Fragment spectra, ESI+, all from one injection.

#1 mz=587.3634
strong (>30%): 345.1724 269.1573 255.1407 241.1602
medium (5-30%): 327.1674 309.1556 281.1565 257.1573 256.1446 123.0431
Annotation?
Unassigned. Observed at 8.0 min.

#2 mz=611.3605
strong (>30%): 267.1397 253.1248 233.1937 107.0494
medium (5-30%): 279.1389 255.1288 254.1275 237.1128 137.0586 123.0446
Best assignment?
Unassigned. Observed at 8.8 min.

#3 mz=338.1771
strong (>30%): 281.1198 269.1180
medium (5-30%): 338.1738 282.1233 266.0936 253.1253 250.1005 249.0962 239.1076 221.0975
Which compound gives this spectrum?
Tentative formulas, best first: C21H24NO3+ (score 0.27, explains 69%). Observed at 4.6 min.

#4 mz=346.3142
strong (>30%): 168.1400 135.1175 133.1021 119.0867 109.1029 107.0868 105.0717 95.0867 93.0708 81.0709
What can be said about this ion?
Fragments with one fitting formula: 168.1400 C10H18NO+, 135.1175 C10H15+, 133.1021 C10H13+, 119.0867 C9H11+, 109.1029 C8H13+, 107.0868 C8H11+, 95.0867 C7H11+, 93.0708 C7H9+, 81.0709 C6H9+. Observed at 8.1 min.

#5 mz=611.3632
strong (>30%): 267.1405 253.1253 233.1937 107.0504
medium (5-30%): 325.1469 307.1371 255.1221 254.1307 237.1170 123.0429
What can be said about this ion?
Fragments with one fitting formula: 107.0504 C7H7O+. Observed at 7.5 min.

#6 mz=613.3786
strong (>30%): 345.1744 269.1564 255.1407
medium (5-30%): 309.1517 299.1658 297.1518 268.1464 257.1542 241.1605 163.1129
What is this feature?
No confident match or formula. Observed at 8.3 min.

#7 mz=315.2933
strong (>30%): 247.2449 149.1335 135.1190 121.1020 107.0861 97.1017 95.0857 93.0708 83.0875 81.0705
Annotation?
Fragments with one fitting formula: 107.0861 C8H11+, 97.1017 C7H13+, 95.0857 C7H11+, 93.0708 C7H9+, 81.0705 C6H9+. Observed at 8.0 min.

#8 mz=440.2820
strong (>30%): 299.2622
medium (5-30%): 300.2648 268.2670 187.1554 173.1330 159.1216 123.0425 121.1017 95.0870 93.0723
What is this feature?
Mass differences fit C2H8NO4P to 299.2622. Fragments with one fitting formula: 173.1330 C13H17+, 121.1017 C9H13+, 95.0870 C7H11+. Observed at 6.0 min.

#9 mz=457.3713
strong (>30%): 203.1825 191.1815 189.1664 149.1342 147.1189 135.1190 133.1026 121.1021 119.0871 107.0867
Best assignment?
Ion formula C30H49O3+; adduct and structure open. Likely class: Prenol lipids. Observed at 7.6 min.
Annotated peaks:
- 107.0867: C8H11+
- 119.0871: C9H11+
- 121.1021: C9H13+
- 133.1026: C10H13+
- 149.1342: C11H17+
- 191.1815: C14H23+

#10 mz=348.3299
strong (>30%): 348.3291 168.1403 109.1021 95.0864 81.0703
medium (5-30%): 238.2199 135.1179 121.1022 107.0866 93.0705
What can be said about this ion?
Tentative composition C23H42NO+. Observed at 8.4 min.
Annotated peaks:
- 81.0703: C6H9+
- 93.0705: C7H9+
- 95.0864: C7H11+
- 107.0866: C8H11+
- 109.1021: C8H13+
- 121.1022: C9H13+
- 135.1179: C10H15+
- 168.1403: C10H18NO+
- 348.3291: C23H42NO+ precursor

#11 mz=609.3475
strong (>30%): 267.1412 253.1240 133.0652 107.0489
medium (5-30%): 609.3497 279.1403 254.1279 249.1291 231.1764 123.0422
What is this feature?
Unassigned. Observed at 8.5 min.

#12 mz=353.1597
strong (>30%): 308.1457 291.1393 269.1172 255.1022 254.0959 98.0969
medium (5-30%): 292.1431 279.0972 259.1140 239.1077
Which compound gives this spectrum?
Fragments with one fitting formula: 98.0969 C6H12N+. Observed at 4.3 min.

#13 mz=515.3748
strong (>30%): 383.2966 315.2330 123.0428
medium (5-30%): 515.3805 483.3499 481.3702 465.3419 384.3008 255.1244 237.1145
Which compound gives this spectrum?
Tentative composition C32H51O5+. This scan alone may not settle the call. Observed at 7.9 min.
Annotated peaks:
- 315.2330: C21H31O2+
- 383.2966: C26H39O2+
- 465.3419: C31H45O3+ (loss of CH6O2)
- 483.3499: C31H47O4+ (loss of CH4O)
- 515.3805: C32H51O5+ precursor

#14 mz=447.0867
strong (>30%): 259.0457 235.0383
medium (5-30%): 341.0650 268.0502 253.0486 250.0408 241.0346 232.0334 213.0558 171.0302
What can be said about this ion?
Tentative composition C26H16NaO6+. Likely class: Coumarins and derivatives. This ion alone may not settle the call. Observed at 4.6 min.
Annotated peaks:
- 171.0302: C7H7O5+
- 213.0558: C13H9O3+

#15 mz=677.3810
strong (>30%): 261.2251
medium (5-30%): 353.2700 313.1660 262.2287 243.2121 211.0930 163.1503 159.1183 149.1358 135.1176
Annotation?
Fragments with one fitting formula: 159.1183 C12H15+, 135.1176 C10H15+. Observed at 5.9 min.

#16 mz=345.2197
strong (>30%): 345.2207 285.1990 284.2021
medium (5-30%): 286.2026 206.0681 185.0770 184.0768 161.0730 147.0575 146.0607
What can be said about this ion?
Ion C20H29N2O3+, likely [M+H]+ of C20H28N2O3; structure open. Observed at 5.3 min.
Annotated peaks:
- 146.0607: C9H8NO+
- 184.0768: C12H10NO+
- 284.2021: C19H26NO+ (loss of CH3NO2)
- 285.1990: C18H25N2O+ (loss of C2H4O2)
- 345.2207: C20H29N2O3+ precursor

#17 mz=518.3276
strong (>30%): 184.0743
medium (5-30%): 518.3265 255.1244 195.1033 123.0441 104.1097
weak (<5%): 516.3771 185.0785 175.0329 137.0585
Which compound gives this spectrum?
A weak lead: LPC 18:3, C26H48NO7P, [M+H]+. Observed at 6.0 min.
Annotated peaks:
- 184.0743: C5H15NO4P+
- 518.3265: C26H49NO7P+ precursor

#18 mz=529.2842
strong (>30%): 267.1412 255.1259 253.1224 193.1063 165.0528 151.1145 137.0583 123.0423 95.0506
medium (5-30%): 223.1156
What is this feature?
Fragments with one fitting formula: 95.0506 C6H7O+. Observed at 7.3 min.

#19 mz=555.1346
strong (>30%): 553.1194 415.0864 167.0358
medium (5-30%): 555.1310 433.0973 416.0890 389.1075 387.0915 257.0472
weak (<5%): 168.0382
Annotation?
Tentative composition C24H27O15+. Observed at 6.2 min.

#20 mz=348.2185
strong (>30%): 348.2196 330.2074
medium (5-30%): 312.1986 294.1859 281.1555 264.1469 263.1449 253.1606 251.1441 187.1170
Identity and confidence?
Tentative composition C20H30NO4+. Observed at 3.5 min.
Annotated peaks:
- 251.1441: C18H19O+ (loss of C2H11NO3)
- 253.1606: C18H21O+ (loss of C2H9NO3)
- 263.1449: C19H19O+ (loss of CH11NO3)
- 281.1555: C19H21O2+ (loss of CH9NO2)
- 294.1859: C20H24NO+ (loss of 3 H2O)
- 312.1986: C20H26NO2+ (loss of 2 H2O)
- 330.2074: C20H28NO3+ (loss of H2O)
- 348.2196: C20H30NO4+ precursor

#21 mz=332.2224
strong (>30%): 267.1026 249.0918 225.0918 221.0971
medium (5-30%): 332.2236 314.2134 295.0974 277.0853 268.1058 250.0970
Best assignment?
Tentative composition C20H30NO3+. Some main peaks are unassigned, so the spectrum may be mixed. Observed at 3.8 min.

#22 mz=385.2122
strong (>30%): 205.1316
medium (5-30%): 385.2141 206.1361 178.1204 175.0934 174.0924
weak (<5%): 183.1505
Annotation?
Tentative composition C22H29N2O4+. Observed at 3.6 min.
Annotated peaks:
- 174.0924: C11H12NO+
- 183.1505: C10H19N2O+
- 385.2141: C22H29N2O4+ precursor

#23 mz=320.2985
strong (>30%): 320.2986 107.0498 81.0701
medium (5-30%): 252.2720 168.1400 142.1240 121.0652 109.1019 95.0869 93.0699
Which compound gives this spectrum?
Fragments with one fitting formula: 168.1400 C10H18NO+, 142.1240 C8H16NO+, 109.1019 C8H13+, 95.0869 C7H11+, 93.0699 C7H9+, 81.0701 C6H9+. Observed at 8.3 min.

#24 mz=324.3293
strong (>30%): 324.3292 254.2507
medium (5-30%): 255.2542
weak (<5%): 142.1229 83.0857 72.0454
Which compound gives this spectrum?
Tentative composition C21H42NO+. Observed at 8.7 min.
Annotated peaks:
- 72.0454: C3H6NO+
- 83.0857: C6H11+
- 142.1229: C8H16NO+
- 254.2507: C16H32NO+ (loss of C5H10)
- 324.3292: C21H42NO+ precursor

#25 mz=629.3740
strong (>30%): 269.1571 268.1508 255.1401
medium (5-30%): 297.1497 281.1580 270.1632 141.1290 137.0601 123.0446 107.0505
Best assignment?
Fragments with one fitting formula: 141.1290 C9H17O+, 107.0505 C7H7O+. Observed at 7.1 min.

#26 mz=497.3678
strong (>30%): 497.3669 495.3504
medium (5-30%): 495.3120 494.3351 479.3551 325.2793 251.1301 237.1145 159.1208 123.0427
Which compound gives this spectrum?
Not annotated. Observed at 6.7 min.

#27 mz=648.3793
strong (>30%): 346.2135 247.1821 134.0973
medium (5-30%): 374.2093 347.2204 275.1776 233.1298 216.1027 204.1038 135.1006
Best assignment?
[M+H]+ of C36H49N5O6; a weak lead is Nummularine A, CCC(C)C1NC(=O)C2C(CCN2C(=O)C(CC(C)C)NC(=O)C(Cc2ccccc2)NC)Oc2ccc(OC)c(c2)C=CNC1=O or something close to it. Likely class: Carboxylic acids and derivatives. Observed at 4.9 min.
Annotated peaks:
- 134.0973: C9H12N+
- 204.1038: C12H14NO2+
- 216.1027: C13H14NO2+
- 233.1298: C13H17N2O2+
- 247.1821: C15H23N2O+
- 275.1776: C16H23N2O2+
- 346.2135: C19H28N3O3+
- 374.2093: C20H28N3O4+
Structure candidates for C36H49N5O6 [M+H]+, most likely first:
- Nummularine A, CCC(C)C1NC(=O)C2C(CCN2C(=O)C(CC(C)C)NC(=O)C(Cc2ccccc2)NC)Oc2ccc(OC)c(c2)C=CNC1=O (0.06)
- CCC(C)C1NC(=O)C2C(CCN2C(=O)C(NC(=O)C(Cc2ccccc2)NC)C(C)CC)Oc2ccc(OC)c(c2)C=CNC1=O (0.06)
- none of these (0.88)

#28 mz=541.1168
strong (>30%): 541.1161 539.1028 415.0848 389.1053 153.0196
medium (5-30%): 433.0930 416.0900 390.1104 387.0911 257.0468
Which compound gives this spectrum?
Tentative formulas, best first: C17H26N4O14P+ (score 0.11, explains 98%). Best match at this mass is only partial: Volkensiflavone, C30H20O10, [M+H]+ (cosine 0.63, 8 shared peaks). Observed at 5.6 min.

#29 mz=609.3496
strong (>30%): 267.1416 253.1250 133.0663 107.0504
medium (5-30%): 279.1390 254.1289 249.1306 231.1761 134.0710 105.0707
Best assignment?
Fragments with one fitting formula: 107.0504 C7H7O+, 105.0707 C8H9+. Observed at 7.2 min.

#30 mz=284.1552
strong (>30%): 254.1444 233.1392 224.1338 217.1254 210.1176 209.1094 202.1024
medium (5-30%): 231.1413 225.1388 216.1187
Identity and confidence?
Mass differences fit CH2O to 254.1444, C2H4O2 to 224.1338. Observed at 7.3 min.

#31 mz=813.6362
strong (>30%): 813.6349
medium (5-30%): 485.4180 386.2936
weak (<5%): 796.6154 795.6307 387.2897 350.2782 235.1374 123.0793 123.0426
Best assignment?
Mass differences fit NH3 to 796.6154, H2O to 795.6307. Observed at 5.4 min.

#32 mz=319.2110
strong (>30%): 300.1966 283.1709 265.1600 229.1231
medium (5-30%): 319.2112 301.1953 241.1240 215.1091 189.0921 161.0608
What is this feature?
Tentative formulas, best first: C17H27N4O2+ (score 0.45, explains 85%). Observed at 3.6 min.

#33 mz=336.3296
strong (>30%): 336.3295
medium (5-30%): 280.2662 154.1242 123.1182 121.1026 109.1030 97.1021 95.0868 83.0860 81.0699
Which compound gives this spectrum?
Tentative composition C22H42NO+. Observed at 8.6 min.
Annotated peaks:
- 81.0699: C6H9+
- 83.0860: C6H11+
- 95.0868: C7H11+
- 97.1021: C7H13+
- 121.1026: C9H13+
- 123.1182: C9H15+
- 154.1242: C9H16NO+
- 280.2662: C18H34NO+ (loss of C4H8)
- 336.3295: C22H42NO+ precursor

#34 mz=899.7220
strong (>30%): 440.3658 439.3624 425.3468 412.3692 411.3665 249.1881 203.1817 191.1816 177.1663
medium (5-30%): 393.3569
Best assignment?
Unknown. Observed at 7.8 min.

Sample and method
Organism: Ceratotherium simum simum
Mass spectrometer: maXis
Preparation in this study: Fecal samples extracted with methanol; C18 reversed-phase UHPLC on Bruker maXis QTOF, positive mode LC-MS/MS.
Sample metadata: material: feces; extract: methanol; method: C18 UHPLC, Bruker maXis QTOF, positive mode
Data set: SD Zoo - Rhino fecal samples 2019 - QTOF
